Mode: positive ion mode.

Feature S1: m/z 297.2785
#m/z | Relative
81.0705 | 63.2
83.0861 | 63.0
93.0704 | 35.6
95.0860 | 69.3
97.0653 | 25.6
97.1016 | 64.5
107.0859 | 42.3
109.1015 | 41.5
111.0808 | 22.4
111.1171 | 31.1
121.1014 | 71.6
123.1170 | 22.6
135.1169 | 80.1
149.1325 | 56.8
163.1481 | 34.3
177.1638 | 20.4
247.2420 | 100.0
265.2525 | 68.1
Ion C19H37O2+, likely [M+H]+ of C19H36O2; structure open. Estimated probability 0.84. Retention 7.5 min.
Peaks: 265.2525 C18H33O+ (CH4O lost); 247.2420 C18H31+ (CH6O2 lost); 163.1481 C12H19+ (C7H18O2 lost); 149.1325 C11H17+ (C8H20O2 lost); 135.1169 C10H15+ (C9H22O2 lost); 123.1170 C9H15+ (C10H22O2 lost); 111.1171 C8H15+ (C11H22O2 lost); 111.0808 C7H11O+ (C12H26O lost); 109.1015 C8H13+ (C11H24O2 lost); 107.0859 C8H11+ (C11H26O2 lost); 97.1016 C7H13+; 97.0653 C6H9O+; 95.0860 C7H11+; 93.0704 C7H9+; 83.0861 C6H11+; 81.0705 C6H9+

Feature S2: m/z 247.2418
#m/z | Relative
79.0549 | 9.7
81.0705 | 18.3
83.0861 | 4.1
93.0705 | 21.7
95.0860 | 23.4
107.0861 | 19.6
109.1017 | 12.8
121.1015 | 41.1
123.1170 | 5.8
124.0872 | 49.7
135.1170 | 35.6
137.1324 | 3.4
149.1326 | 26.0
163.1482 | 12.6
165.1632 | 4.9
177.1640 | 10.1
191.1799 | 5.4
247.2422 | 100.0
The ion is C18H31+. Estimated probability 1.00. Retention 7.5 min.
Peaks: 247.2422 C18H31+ (precursor); 191.1799 C14H23+ (C4H8 lost); 177.1640 C13H21+ (C5H10 lost); 165.1632 C12H21+ (C6H10 lost); 163.1482 C12H19+ (C6H12 lost); 149.1326 C11H17+ (C7H14 lost); 137.1324 C10H17+ (C8H14 lost); 135.1170 C10H15+ (C8H16 lost); 123.1170 C9H15+ (C9H16 lost); 109.1017 C8H13+ (C10H18 lost); 107.0861 C8H11+ (C10H20 lost); 95.0860 C7H11+ (C11H20 lost); 93.0705 C7H9+ (C11H22 lost); 83.0861 C6H11+ (C12H20 lost); 81.0705 C6H9+ (C12H22 lost); 79.0549 C6H7+ (C12H24 lost)

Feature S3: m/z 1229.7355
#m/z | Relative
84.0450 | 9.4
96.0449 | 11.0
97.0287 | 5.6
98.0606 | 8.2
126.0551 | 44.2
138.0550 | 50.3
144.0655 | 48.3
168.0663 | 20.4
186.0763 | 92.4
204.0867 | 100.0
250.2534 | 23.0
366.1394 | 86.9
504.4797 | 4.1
Ion formula probably C59H109N2O24+. Estimated probability 0.59. Retention 7.5 min.
Peaks: 504.4797 C33H62NO2+; 366.1394 C14H24NO10+; 250.2534 C17H32N+; 204.0867 C8H14NO5+; 186.0763 C8H12NO4+; 168.0663 C8H10NO3+; 144.0655 C6H10NO3+; 138.0550 C7H8NO2+; 126.0551 C6H8NO2+; 98.0606 C5H8NO+; 97.0287 C5H5O2+; 96.0449 C5H6NO+; 84.0450 C4H6NO+

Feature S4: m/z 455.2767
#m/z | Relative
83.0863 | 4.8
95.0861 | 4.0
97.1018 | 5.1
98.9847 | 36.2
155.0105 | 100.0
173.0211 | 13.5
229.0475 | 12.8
Tentatively the lipid LPG O-15:1 (C21H43O8P, [M+H]+). Estimated probability 0.50. Retention 7.5 min.
Peaks: 229.0475 C6H14O7P+; 173.0211 C3H10O6P+; 155.0105 C3H8O5P+; 98.9847 H4O4P+; 97.1018 C7H13+; 95.0861 C7H11+; 83.0863 C6H11+

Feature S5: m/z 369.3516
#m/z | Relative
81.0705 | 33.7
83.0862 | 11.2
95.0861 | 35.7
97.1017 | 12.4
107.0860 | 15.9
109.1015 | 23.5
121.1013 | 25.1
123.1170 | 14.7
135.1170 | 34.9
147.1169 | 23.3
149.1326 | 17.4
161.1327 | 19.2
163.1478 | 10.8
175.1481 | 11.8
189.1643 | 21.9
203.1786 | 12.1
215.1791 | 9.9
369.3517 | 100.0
The ion is C27H45+. A better scan would help confirm this. Estimated probability 0.95. Retention 7.6 min.
Peaks: 369.3517 C27H45+ (precursor); 215.1791 C16H23+ (C11H22 lost); 189.1643 C14H21+ (C13H24 lost); 175.1481 C13H19+ (C14H26 lost); 163.1478 C12H19+; 161.1327 C12H17+; 149.1326 C11H17+; 147.1169 C11H15+; 135.1170 C10H15+; 123.1170 C9H15+; 109.1015 C8H13+; 107.0860 C8H11+; 97.1017 C7H13+; 95.0861 C7H11+; 83.0862 C6H11+; 81.0705 C6H9+

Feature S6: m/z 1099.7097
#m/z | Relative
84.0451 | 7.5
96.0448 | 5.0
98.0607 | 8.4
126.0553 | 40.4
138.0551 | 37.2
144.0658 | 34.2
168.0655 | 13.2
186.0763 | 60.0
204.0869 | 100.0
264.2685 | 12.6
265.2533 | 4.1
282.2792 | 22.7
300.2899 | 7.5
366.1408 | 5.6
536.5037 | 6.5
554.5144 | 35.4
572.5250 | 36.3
Ion formula probably C54H103N2O20+. Estimated probability 0.80. Retention 7.7 min.
Peaks: 366.1408 C14H24NO10+; 300.2899 C18H38NO2+; 282.2792 C18H36NO+; 265.2533 C18H33O+; 264.2685 C18H34N+; 204.0869 C8H14NO5+; 186.0763 C8H12NO4+; 168.0655 C8H10NO3+; 144.0658 C6H10NO3+; 138.0551 C7H8NO2+; 126.0553 C6H8NO2+; 98.0607 C5H8NO+; 96.0448 C5H6NO+; 84.0451 C4H6NO+

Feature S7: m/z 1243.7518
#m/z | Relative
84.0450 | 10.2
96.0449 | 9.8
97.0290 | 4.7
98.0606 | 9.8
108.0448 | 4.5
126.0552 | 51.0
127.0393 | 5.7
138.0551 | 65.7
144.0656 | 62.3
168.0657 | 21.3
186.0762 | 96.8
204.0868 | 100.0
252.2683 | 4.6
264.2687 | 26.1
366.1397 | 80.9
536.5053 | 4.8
[M+H]+ of C60H110N2O24; a weak lead is iGb4Cer t18:0/16:1, CCCCCCC=CCCCCCCCC(=O)NC(COC1OC(CO)C(OC2OC(CO)C(O)C(OC3OC(CO)C(O)C(OC4OC(CO)C(O)C(O)C4NC(C)=O)C3O)C2O)C(O)C1O)C(O)C(O)CCCCCCCCCCCCCC or something close to it. Class: Sphingolipids. Estimated probability 0.52. Retention 7.7 min.
Peaks: 366.1397 C14H24NO10+; 264.2687 C18H34N+; 252.2683 C17H34N+; 204.0868 C8H14NO5+; 186.0762 C8H12NO4+; 168.0657 C8H10NO3+; 144.0656 C6H10NO3+; 138.0551 C7H8NO2+; 127.0393 C6H7O3+; 126.0552 C6H8NO2+; 108.0448 C6H6NO+; 98.0606 C5H8NO+; 97.0290 C5H5O2+; 96.0449 C5H6NO+; 84.0450 C4H6NO+

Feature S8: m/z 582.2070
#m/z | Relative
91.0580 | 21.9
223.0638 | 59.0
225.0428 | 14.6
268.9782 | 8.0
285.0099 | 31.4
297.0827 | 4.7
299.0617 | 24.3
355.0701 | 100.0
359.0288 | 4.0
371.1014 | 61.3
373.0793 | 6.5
Reads as siloxane background ion. Estimated probability 0.95. Retention 7.8 min.

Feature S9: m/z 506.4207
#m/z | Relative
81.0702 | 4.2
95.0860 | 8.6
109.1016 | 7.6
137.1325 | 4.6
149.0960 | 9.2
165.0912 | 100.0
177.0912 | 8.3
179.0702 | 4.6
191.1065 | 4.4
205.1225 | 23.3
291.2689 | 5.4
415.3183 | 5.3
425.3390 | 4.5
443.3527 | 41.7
Ion formula probably C31H56NO4+. Estimated probability 0.62. Retention 7.8 min.
Peaks: 443.3527 C29H47O3+ (C2H9NO lost); 291.2689 C20H35O+; 205.1225 C13H17O2+; 191.1065 C12H15O2+; 179.0702 C10H11O3+; 177.0912 C11H13O2+; 165.0912 C10H13O2+; 149.0960 C10H13O+; 137.1325 C10H17+; 109.1016 C8H13+; 95.0860 C7H11+; 81.0702 C6H9+
Structure candidates for C31H52O4 [M+NH4]+, most likely first: CCOC(=O)C(C)CCCC(C)CCCC(C)CCCC1(C)CCc2c(C)c(O)c(C)c(C)c2O1 (in silico) 0.16; none of these 0.84

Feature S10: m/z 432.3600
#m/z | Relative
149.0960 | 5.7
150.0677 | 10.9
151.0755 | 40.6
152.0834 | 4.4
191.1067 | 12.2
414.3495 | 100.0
Ranked ion formulas (unconfirmed): C24H51NO3P+, score 0.19. Losses from the precursor: H2O to 414.3495. Small ions: 149.0960 C10H13O+. Retention 7.9 min.

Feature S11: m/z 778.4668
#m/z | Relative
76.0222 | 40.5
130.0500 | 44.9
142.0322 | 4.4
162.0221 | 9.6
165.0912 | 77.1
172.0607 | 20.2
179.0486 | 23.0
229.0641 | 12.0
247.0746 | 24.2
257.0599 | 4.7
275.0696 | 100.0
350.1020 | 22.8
Ion formula probably C41H68N3O9S+. Estimated probability 0.59. Retention 8.0 min.
Peaks: 275.0696 C10H15N2O5S+; 247.0746 C9H15N2O4S+; 229.0641 C9H13N2O3S+; 172.0607 C7H10NO4+; 165.0912 C10H13O2+; 162.0221 C5H8NO3S+; 142.0322 C6H8NOS+; 130.0500 C5H8NO3+; 76.0222 C2H6NS+

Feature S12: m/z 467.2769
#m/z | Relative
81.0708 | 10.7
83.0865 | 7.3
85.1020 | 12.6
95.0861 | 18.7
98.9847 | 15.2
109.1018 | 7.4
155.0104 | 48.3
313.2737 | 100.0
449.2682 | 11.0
Ion formula probably C22H44O8P+. Estimated probability 0.68. Retention 8.0 min.
Peaks: 449.2682 C22H42O7P+ (H2O lost); 313.2737 C19H37O3+ (C3H7O5P lost); 155.0104 C3H8O5P+; 109.1018 C8H13+; 98.9847 H4O4P+; 95.0861 C7H11+; 85.1020 C6H13+; 83.0865 C6H11+; 81.0708 C6H9+

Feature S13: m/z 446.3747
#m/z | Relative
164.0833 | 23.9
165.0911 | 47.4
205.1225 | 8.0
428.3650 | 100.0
Ranked ion formulas (unconfirmed): C27H48N3O2+, score 0.77. If right, neutral C27H47N3O2, [M+H]+. If C27H48N3O2+: fragment formulas: 428.3650 C27H46N3O+, 205.1225 C13H17O2+, 165.0911 C10H13O2+. Losses from the precursor: H2O to 428.3650. Retention 8.1 min.

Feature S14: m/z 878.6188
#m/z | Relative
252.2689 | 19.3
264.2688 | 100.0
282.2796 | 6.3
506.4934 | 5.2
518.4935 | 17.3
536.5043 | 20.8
Tentatively the lipid Hex2Cer 34:1;O3 (C46H87NO14, [M+H]+). Estimated probability 0.74. Retention 8.2 min.
Peaks: 536.5043 C34H66NO3+; 518.4935 C34H64NO2+; 506.4934 C33H64NO2+; 282.2796 C18H36NO+; 264.2688 C18H34N+; 252.2689 C17H34N+

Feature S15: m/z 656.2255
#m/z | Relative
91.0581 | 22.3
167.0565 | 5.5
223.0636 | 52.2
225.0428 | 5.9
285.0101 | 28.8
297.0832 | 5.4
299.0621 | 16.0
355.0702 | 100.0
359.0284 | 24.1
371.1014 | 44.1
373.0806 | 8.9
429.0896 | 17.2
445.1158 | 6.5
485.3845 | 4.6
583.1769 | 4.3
Reads as siloxane background ion. Estimated probability 0.95. Retention 8.3 min.

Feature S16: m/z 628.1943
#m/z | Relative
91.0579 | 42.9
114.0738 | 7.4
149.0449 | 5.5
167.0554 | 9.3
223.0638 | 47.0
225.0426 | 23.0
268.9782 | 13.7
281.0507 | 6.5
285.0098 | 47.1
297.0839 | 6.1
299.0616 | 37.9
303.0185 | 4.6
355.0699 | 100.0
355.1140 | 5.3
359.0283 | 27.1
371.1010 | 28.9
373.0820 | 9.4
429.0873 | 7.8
Reads as siloxane background ion. Estimated probability 0.95. Retention 8.3 min.

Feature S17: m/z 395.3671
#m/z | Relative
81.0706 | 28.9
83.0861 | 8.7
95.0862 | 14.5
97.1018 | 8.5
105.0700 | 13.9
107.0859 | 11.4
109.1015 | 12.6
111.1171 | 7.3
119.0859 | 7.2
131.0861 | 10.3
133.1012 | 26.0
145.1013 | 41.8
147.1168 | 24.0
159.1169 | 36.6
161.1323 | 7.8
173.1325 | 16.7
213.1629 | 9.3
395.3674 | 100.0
Ion formula probably C29H47+. Estimated probability 0.88. Retention 8.3 min.
Peaks: 395.3674 C29H47+ (precursor); 173.1325 C13H17+; 161.1323 C12H17+; 159.1169 C12H15+; 147.1168 C11H15+; 145.1013 C11H13+; 133.1012 C10H13+; 131.0861 C10H11+; 119.0859 C9H11+; 111.1171 C8H15+; 109.1015 C8H13+; 107.0859 C8H11+; 105.0700 C8H9+; 97.1018 C7H13+; 95.0862 C7H11+; 83.0861 C6H11+; 81.0706 C6H9+
Structure candidates, most likely first: Ikshusterol, CCC(CCC(C)C1CCC2C3C(O)C=C4CC(O)CCC4(C)C3CCC12C)C(C)C as [M+H-2H2O]+ 0.19; Stigmast-4-ene-3,6-diol, CCC(CCC(C)C1CCC2C3CC(O)C4=CC(O)CCC4(C)C3CCC12C)C(C)C as [M+H-2H2O]+ 0.04; CCC(CCC(C)C1CCC2C3C=CC4=CC=CCC4(C)C3CCC12C)C(C)C as [M+H]+ 0.04; none of these 0.73

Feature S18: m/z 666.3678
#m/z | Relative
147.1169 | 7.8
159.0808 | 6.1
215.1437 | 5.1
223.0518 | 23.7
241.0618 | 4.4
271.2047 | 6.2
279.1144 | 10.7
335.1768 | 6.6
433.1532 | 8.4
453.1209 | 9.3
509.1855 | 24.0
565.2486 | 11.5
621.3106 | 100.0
Losses from the precursor: C2H7N to 621.3106. Small ions: 147.1169 C11H15+. Retention 8.4 min.

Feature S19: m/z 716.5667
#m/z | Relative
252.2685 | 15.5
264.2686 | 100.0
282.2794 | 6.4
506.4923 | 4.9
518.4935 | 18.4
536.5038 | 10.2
Probably HexCer 34:1;O3, C40H77NO9, as [M+H]+. Estimated probability 0.72. Retention 8.6 min.
Peaks: 536.5038 C34H66NO3+ (C6H12O6 lost); 518.4935 C34H64NO2+ (C6H14O7 lost); 506.4923 C33H64NO2+; 282.2794 C18H36NO+; 264.2686 C18H34N+; 252.2685 C17H34N+

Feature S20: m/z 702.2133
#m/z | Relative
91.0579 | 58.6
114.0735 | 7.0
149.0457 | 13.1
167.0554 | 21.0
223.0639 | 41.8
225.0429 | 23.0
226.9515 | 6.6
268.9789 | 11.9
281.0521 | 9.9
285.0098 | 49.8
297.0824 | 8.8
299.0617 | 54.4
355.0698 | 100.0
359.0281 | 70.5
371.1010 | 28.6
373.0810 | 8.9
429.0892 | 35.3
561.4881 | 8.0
Reads as siloxane background ion. Estimated probability 0.95. Retention 8.6 min.

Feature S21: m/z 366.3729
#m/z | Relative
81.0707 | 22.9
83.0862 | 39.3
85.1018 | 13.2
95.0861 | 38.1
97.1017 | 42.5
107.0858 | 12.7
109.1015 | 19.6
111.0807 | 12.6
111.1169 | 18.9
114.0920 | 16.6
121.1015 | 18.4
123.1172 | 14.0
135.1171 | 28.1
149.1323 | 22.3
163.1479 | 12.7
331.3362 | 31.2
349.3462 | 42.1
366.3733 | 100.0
Ion C24H48NO+, likely [M+H]+ of C24H47NO; structure open. Class: Fatty Acyls. Estimated probability 0.93. Retention 8.7 min.
Peaks: 366.3733 C24H48NO+ (precursor); 349.3462 C24H45O+ (NH3 lost); 331.3362 C24H43+ (H2O + NH3 lost); 163.1479 C12H19+; 149.1323 C11H17+; 135.1171 C10H15+; 123.1172 C9H15+; 114.0920 C6H12NO+; 111.1169 C8H15+; 111.0807 C7H11O+; 109.1015 C8H13+; 107.0858 C8H11+; 97.1017 C7H13+; 95.0861 C7H11+; 85.1018 C6H13+; 83.0862 C6H11+; 81.0707 C6H9+

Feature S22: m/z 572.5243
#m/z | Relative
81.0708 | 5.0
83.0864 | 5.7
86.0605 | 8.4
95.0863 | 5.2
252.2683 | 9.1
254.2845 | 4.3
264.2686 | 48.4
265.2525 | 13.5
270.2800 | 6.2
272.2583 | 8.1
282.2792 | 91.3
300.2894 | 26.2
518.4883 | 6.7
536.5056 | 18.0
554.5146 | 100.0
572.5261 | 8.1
Tentatively the lipid Cer 34:0;O4 (C34H69NO5, [M+H]+). Estimated probability 0.57. Retention 8.9 min.
Peaks: 572.5261 C34H70NO5+ (precursor); 554.5146 C34H68NO4+ (H2O lost); 536.5056 C34H66NO3+ (2 H2O lost); 300.2894 C18H38NO2+; 282.2792 C18H36NO+; 272.2583 C16H34NO2+; 270.2800 C17H36NO+; 265.2525 C18H33O+; 264.2686 C18H34N+; 254.2845 C17H36N+; 252.2683 C17H34N+; 95.0863 C7H11+; 86.0605 C4H8NO+; 83.0864 C6H11+; 81.0708 C6H9+

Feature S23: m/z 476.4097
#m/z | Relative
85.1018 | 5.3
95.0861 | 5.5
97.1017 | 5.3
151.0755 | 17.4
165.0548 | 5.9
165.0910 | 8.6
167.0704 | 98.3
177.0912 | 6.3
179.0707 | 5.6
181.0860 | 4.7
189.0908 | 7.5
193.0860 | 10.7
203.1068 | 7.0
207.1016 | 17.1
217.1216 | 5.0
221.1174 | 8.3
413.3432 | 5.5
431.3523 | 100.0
Ion formula probably C30H54NO3+. The call may need more than this one scan. Estimated probability 0.77. Retention 9.0 min.
Peaks: 431.3523 C28H47O3+ (C2H7N lost); 413.3432 C28H45O2+ (C2H9NO lost); 221.1174 C13H17O3+; 207.1016 C12H15O3+; 203.1068 C13H15O2+; 193.0860 C11H13O3+; 189.0908 C12H13O2+; 181.0860 C10H13O3+; 179.0707 C10H11O3+; 177.0912 C11H13O2+; 167.0704 C9H11O3+; 165.0910 C10H13O2+; 165.0548 C9H9O3+; 151.0755 C9H11O2+; 97.1017 C7H13+; 95.0861 C7H11+; 85.1018 C6H13+

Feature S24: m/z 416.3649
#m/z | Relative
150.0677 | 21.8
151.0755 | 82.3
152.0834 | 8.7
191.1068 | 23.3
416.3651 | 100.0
Ranked ion formulas (unconfirmed): C24H51NO2P+, score 0.18. Retention 9.1 min.

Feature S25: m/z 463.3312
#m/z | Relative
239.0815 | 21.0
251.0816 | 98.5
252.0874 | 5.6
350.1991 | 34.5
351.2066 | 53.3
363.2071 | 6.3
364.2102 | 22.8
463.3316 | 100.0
[M+H]+ of C30H42N2O2; a weak lead is 1,4-bis(octylamino)anthracene-9,10-dione, CCCCCCCCNc1ccc(NCCCCCCCC)c2c1C(=O)c1ccccc1C2=O or something close to it. Class: Anthracenes. Estimated probability 0.53. Retention 9.2 min.
Peaks: 463.3316 C30H43N2O2+ (precursor); 363.2071 C23H27N2O2+ (C7H16 lost); 351.2066 C22H27N2O2+ (C8H16 lost); 350.1991 C22H26N2O2+•; 251.0816 C15H11N2O2+; 239.0815 C14H11N2O2+
Structure candidates for C30H42N2O2 [M+H]+, most likely first: 1,4-bis(octylamino)anthracene-9,10-dione, CCCCCCCCNc1ccc(NCCCCCCCC)c2c1C(=O)c1ccccc1C2=O 0.26; 1,4-bis(2-ethylhexylamino)anthracene-9,10-dione, CCCCC(CC)CNc1ccc(NCC(CC)CCCC)c2c1C(=O)c1ccccc1C2=O 0.26; none of these 0.48

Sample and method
Organism: Mus musculus
Mass spectrometer: Q Exactive
Study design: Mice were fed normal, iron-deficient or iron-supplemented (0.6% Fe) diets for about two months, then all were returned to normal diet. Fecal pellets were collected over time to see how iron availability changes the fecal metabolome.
Run details: time: day 68; extract: methanol-water (4:1); method: C18 reverse phase, ESI positive, Q Exactive, microflow; treatment: normal diet (control); material: feces; health: healthy
Title: 09182020 Mouse diet study microflow
